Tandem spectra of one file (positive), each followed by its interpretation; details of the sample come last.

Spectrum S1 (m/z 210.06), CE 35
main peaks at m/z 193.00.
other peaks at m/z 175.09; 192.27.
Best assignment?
Tentative composition C6H12NO7+. The call may need more than this one scan. It comes off at 1.3 min.

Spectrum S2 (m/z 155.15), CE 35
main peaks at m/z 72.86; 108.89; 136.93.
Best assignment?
Tentative composition C9H19N2+. The call may need more than this one scan. It comes off at 6.3 min.

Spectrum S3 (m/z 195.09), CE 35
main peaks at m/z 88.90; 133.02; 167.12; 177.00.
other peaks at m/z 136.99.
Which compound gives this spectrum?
Tentative composition C8H11N4O2+. The call may need more than this one scan. It comes off at 6.4 min.

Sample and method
Species named by the depositors: Solanum lycopersicum
MS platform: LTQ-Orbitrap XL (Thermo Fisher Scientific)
Sample metadata: tissue: fruit; dev stage: stage 1 fruit; isolate: KTP001
Data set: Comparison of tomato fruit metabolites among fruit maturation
